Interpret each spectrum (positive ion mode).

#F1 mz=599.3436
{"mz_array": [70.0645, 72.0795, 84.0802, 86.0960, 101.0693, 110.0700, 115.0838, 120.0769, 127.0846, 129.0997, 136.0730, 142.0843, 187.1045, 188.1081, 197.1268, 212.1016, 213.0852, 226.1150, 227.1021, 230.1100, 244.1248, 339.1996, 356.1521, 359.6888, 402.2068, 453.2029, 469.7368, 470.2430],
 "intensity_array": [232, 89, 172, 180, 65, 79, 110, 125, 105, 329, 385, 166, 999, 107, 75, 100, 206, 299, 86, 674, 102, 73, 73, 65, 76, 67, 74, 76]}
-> Low-mass fragments fit 101.0693 C4H9N2O+, 86.0960 C5H12N+, 84.0802 C5H10N+, 72.0795 C4H10N+, 70.0645 C4H8N+. RT 290 s.

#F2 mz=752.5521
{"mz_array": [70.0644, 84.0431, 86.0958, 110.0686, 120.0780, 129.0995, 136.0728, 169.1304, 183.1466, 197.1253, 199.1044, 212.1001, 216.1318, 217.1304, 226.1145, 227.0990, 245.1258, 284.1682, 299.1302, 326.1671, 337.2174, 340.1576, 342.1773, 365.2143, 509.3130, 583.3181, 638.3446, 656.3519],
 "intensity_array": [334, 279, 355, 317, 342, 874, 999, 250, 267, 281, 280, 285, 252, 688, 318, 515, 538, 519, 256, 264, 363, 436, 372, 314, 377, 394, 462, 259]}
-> Low-mass fragments fit 86.0958 C5H12N+, 70.0644 C4H8N+. RT 291 s.

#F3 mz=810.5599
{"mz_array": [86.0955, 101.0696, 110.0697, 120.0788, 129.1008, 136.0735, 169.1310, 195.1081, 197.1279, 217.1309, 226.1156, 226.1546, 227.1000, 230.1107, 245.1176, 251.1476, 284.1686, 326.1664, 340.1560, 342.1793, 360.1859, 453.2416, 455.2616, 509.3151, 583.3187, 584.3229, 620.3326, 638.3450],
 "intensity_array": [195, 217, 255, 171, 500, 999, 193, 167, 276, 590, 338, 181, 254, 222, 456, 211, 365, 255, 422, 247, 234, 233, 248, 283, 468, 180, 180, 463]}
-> Low-mass fragments fit 101.0696 C4H9N2O+, 86.0955 C5H12N+. RT 291 s.

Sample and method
Source given for the study: food metagenome
Acquired on: maXis
Method: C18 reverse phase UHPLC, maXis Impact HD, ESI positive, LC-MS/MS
Material: Parmiggiano Reggiano DOP
Extract: ethanol-water (19:1)
Project: GFOP - Food - Italy - Italy plate1
